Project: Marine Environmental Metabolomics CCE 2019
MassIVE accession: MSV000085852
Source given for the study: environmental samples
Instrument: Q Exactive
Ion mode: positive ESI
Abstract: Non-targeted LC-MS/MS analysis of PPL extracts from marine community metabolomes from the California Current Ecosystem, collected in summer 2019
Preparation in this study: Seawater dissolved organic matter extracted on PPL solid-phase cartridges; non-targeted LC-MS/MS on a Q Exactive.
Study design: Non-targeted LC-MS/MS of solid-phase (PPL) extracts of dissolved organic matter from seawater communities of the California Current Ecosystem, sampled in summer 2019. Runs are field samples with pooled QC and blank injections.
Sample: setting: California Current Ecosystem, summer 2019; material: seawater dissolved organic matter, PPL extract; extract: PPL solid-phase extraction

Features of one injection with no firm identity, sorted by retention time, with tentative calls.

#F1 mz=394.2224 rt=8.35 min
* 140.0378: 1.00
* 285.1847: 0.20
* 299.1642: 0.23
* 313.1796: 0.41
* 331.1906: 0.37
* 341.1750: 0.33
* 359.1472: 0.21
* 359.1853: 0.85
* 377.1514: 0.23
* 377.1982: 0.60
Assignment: Likely formula C21H28O6 ([M+NH4]+, ion C21H32NO6+).

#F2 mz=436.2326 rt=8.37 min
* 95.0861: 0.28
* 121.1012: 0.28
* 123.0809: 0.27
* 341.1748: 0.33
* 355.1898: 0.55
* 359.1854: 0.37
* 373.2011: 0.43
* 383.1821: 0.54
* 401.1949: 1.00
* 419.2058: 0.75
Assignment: Likely formula C23H30O7 ([M+NH4]+, ion C23H34NO7+).
Annotated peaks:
- 95.0861 C7H11+
- 121.1012 C9H13+
- 123.0809 C8H11O+

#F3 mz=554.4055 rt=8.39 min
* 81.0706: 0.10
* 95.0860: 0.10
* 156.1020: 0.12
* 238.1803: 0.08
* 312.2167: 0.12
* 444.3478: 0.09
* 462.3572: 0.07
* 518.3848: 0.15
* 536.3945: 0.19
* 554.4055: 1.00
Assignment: Likely formula C31H55NO7 ([M+H]+, ion C31H56NO7+).
Annotated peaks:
- 81.0706 C6H9+
- 95.0860 C7H11+
- 156.1020 C8H14NO2+
- 238.1803 C14H24NO2+
- 444.3478 C28H46NO3+
- 518.3848 C31H52NO5+
- 554.4055 precursor

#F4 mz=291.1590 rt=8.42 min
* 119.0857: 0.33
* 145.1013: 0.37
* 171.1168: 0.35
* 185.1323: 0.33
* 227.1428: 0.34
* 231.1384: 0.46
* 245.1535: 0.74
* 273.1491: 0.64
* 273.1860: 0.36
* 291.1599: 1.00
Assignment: Ion formula C17H23O4+; adduct and structure open.
Annotated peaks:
- 119.0857 C9H11+
- 171.1168 C13H15+
- 185.1323 C14H17+
- 231.1384 C15H19O2+
- 273.1491 C17H21O3+
- 291.1599 precursor

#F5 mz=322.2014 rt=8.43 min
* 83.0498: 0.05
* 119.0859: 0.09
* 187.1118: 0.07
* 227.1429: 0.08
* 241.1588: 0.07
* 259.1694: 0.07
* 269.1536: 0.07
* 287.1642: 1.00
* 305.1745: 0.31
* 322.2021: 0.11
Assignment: Likely formula C18H24O4 ([M+NH4]+, ion C18H28NO4+).

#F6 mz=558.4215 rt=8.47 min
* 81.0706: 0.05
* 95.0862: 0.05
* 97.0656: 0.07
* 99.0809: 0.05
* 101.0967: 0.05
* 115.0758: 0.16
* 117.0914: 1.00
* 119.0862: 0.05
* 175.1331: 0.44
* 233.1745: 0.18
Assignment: Tentatively PPG (9), CC(O)COC(C)COC(C)COC(C)COC(C)COC(C)COC(C)COC(C)COC(C)CO (C27H56O10, [M+NH4]+).
Annotated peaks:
- 81.0706 C6H9+
- 95.0862 C7H11+
- 97.0656 C6H9O+
- 99.0809 C6H11O+
- 101.0967 C6H13O+
- 115.0758 C6H11O2+
- 117.0914 C6H13O2+
- 119.0862 C9H11+
- 175.1331 C9H19O3+
Candidates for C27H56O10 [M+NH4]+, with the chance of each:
- PPG (9), CC(O)COC(C)COC(C)COC(C)COC(C)COC(C)COC(C)COC(C)COC(C)CO 0.64
- none of these 0.36

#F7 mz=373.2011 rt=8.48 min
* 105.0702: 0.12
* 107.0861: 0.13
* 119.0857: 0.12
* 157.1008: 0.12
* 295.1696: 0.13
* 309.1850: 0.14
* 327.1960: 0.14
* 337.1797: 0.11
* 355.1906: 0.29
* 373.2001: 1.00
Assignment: Mass differences fit CH2O2 to 327.1960, CH2O2 + H2O to 309.1850. By mass alone: 119.0857 C9H11+, 107.0861 C8H11+, 105.0702 C8H9+.

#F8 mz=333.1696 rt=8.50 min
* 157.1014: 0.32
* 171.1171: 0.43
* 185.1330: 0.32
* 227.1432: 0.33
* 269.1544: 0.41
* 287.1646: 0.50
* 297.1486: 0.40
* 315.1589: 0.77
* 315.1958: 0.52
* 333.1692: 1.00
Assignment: Ion formula C19H25O5+; adduct and structure open.
Annotated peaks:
- 171.1171 C13H15+
- 185.1330 C14H17+
- 227.1432 C16H19O+
- 269.1544 C18H21O2+
- 287.1646 C18H23O3+
- 333.1692 precursor

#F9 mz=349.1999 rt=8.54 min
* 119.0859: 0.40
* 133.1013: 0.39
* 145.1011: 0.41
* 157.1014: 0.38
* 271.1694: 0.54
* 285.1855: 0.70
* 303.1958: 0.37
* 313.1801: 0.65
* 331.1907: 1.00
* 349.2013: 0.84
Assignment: Likely formula C20H28O5 ([M+H]+, ion C20H29O5+).
Annotated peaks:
- 119.0859 C9H11+
- 133.1013 C10H13+
- 271.1694 C18H23O2+
- 285.1855 C19H25O2+
- 303.1958 C19H27O3+
- 313.1801 C20H25O3+
- 331.1907 C20H27O4+
- 349.2013 precursor

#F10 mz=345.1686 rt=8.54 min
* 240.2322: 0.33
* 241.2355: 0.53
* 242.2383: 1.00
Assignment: Tentative composition C20H25O5+. This scan alone may not settle the call. Some main peaks are unassigned, so the spectrum may be mixed.

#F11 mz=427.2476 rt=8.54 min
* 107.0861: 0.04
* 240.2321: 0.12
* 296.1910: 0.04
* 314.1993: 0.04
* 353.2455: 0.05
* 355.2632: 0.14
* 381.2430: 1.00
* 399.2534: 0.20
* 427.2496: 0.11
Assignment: Tentative composition C26H35O5+. This scan alone may not settle the call.
Annotated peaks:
- 381.2430 C25H33O3+
- 399.2534 C25H35O4+
- 427.2496 precursor

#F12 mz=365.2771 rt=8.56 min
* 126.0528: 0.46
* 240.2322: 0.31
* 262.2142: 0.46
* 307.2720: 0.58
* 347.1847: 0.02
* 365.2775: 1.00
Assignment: Ion formula C19H38N2NaO3+; adduct and structure open.
Annotated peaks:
- 126.0528 C4H9NNaO2+
- 240.2322 C15H30NO+
- 262.2142 C15H29NNaO+
- 365.2775 precursor

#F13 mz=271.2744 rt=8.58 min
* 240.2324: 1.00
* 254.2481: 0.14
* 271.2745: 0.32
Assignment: Tentatively N-[3-(methylamino)propyl]dodecanamide, CCCCCCCCCCCC(=O)NCCCNC or a related isomer (C16H34N2O, [M+H]+).
Annotated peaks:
- 240.2324 C15H30NO+
- 254.2481 C16H32NO+
- 271.2745 precursor
Candidates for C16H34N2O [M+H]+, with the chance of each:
- N-[3-(methylamino)propyl]dodecanamide, CCCCCCCCCCCC(=O)NCCCNC 0.67
- none of these 0.33

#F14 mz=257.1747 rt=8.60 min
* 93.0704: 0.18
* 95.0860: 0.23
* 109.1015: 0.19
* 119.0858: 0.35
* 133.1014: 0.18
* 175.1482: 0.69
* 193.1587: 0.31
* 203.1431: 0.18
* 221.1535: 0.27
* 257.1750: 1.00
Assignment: Likely formula C14H24O4 ([M+H]+, ion C14H25O4+). Class: Fatty Acyls.
Annotated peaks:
- 93.0704 C7H9+
- 95.0860 C7H11+
- 109.1015 C8H13+
- 119.0858 C9H11+
- 133.1014 C10H13+
- 175.1482 C13H19+
- 193.1587 C13H21O+
- 203.1431 C14H19O+
- 221.1535 C14H21O2+
- 257.1750 precursor

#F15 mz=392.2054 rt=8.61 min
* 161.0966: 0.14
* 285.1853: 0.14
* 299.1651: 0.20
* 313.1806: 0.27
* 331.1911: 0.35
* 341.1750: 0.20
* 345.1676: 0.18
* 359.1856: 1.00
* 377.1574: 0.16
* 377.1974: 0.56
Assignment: Tentative composition C21H30NO6+. This scan alone may not settle the call.
Annotated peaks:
- 161.0966 C11H13O+
- 285.1853 C19H25O2+
- 299.1651 C19H23O3+
- 313.1806 C20H25O3+
- 331.1911 C20H27O4+

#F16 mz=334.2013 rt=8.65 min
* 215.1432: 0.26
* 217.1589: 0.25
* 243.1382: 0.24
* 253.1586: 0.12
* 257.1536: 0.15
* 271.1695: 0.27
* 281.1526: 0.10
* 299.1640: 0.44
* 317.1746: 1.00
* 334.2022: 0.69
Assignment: Likely formula C19H24O4 ([M+NH4]+, ion C19H28NO4+).

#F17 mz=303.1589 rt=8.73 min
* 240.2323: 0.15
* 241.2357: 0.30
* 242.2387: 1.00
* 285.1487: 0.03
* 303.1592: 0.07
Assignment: Ion formula C18H23O4+; adduct and structure open. Some main peaks are unassigned, so the spectrum may be mixed.

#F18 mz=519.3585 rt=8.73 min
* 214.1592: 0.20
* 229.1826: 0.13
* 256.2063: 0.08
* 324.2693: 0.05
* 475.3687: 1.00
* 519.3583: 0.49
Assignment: Likely formula C33H46N2O3 ([M+H]+, ion C33H47N2O3+).
Annotated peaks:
- 214.1592 C15H20N+
- 229.1826 C16H23N+•
- 256.2063 C18H26N+
- 324.2693 C23H34N+
- 475.3687 C32H47N2O+
- 519.3583 precursor

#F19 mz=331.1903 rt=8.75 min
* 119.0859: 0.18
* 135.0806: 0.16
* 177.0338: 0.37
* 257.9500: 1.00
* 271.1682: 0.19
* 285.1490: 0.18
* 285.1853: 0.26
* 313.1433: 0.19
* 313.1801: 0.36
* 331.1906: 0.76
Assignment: Ion formula C20H27O4+; adduct and structure open.
Annotated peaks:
- 119.0859 C9H11+
- 135.0806 C9H11O+
- 285.1490 C18H21O3+
- 285.1853 C19H25O2+
- 313.1801 C20H25O3+
- 331.1906 precursor

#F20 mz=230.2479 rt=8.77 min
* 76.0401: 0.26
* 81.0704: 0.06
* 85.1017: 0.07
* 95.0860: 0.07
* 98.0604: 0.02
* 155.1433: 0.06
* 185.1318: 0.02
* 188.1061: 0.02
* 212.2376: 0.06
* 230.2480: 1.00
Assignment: Tentative composition C14H32NO+.

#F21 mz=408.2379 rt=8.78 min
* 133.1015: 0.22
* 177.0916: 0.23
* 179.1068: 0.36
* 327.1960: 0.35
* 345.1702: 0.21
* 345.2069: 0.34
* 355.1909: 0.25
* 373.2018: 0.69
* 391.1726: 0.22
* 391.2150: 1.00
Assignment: Likely formula C22H30O6 ([M+NH4]+, ion C22H34NO6+).
Annotated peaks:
- 133.1015 C10H13+
- 177.0916 C11H13O2+
- 179.1068 C11H15O2+
- 327.1960 C21H27O3+
- 345.1702 C20H25O5+
- 345.2069 C21H29O4+
- 355.1909 C22H27O4+
- 373.2018 C22H29O5+
Candidates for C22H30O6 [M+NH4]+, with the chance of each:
- Neoquassin, COC1=CC(C)C2CC3OC(O)CC4C(C)=C(OC)C(=O)C(C2(C)C1=O)C34C 0.11
- none of these 0.89

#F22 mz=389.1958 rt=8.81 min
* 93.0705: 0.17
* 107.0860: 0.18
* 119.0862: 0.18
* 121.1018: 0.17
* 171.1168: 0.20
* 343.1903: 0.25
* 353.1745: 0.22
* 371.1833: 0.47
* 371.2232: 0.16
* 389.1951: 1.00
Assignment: Ion formula C22H29O6+; adduct and structure open.
Annotated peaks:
- 93.0705 C7H9+
- 107.0860 C8H11+
- 119.0862 C9H11+
- 121.1018 C9H13+
- 171.1168 C13H15+
- 389.1951 precursor

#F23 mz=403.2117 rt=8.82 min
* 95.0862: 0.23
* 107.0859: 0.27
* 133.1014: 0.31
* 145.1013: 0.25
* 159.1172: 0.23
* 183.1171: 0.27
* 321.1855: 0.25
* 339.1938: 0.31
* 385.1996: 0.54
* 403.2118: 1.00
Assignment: Ion formula C23H31O6+; adduct and structure open.
Annotated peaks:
- 95.0862 C7H11+
- 107.0859 C8H11+
- 133.1014 C10H13+
- 159.1172 C12H15+
- 183.1171 C14H15+
- 321.1855 C22H25O2+
- 403.2118 precursor

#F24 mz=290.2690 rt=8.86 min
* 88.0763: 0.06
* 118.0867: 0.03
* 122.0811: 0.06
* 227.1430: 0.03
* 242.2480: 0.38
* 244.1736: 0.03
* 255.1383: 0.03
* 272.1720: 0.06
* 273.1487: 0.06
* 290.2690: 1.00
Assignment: Likely formula C16H35NO3 ([M+H]+, ion C16H36NO3+).
Annotated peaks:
- 88.0763 C4H10NO+
- 118.0867 C5H12NO2+
- 122.0811 C4H12NO3+
- 242.2480 C15H32NO+
- 290.2690 precursor
Candidates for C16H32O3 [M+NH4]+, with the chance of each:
- 16-hydroxypalmitic acid, O=C(O)CCCCCCCCCCCCCCCO 0.09
- hydroxyhexadecanoate, CCCCCCCCCCCCCCC(O)C(=O)O 0.04
- none of these 0.87

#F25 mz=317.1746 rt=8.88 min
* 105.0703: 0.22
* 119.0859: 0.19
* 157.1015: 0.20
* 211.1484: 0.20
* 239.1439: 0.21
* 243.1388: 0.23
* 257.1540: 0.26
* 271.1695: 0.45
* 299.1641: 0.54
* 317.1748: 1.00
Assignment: Likely formula C19H24O4 ([M+H]+, ion C19H25O4+).
Annotated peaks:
- 105.0703 C8H9+
- 119.0859 C9H11+
- 211.1484 C16H19+
- 239.1439 C17H19O+
- 243.1388 C16H19O2+
- 257.1540 C17H21O2+
- 271.1695 C18H23O2+
- 317.1748 precursor

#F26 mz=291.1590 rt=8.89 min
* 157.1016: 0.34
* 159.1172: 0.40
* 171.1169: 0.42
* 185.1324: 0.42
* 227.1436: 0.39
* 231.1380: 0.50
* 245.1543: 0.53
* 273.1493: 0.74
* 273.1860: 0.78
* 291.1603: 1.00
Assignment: Ion formula C17H23O4+; adduct and structure open.
Annotated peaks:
- 159.1172 C12H15+
- 171.1169 C13H15+
- 185.1324 C14H17+
- 227.1436 C16H19O+
- 231.1380 C15H19O2+
- 245.1543 C16H21O2+
- 273.1493 C17H21O3+
- 291.1603 precursor

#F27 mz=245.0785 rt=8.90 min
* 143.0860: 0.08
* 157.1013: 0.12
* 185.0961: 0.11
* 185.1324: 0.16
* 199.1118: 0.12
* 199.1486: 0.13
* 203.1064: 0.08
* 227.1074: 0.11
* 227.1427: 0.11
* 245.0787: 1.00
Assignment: Tentative composition C12H14NaO4+.

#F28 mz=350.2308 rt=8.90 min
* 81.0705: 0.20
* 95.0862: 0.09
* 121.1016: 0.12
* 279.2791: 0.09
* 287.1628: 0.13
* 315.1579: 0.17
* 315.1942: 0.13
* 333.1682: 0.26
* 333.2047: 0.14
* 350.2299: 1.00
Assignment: Tentative composition C18H33NNaO4+. This ion alone may not settle the call.
Annotated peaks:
- 81.0705 C6H9+
- 95.0862 C7H11+
- 121.1016 C9H13+
- 333.2047 C18H30NaO4+
- 350.2299 precursor

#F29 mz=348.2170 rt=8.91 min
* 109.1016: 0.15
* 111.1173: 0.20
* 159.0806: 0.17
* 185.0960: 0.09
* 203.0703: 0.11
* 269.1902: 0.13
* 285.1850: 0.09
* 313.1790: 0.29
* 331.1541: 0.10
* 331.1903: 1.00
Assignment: Likely formula C20H26O4 ([M+NH4]+, ion C20H30NO4+).

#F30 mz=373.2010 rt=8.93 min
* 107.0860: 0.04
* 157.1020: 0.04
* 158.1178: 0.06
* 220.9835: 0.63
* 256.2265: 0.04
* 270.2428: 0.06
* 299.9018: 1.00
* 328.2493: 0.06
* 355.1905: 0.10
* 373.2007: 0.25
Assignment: Tentative composition C22H29O5+. Some main peaks are unassigned, so the spectrum may be mixed.
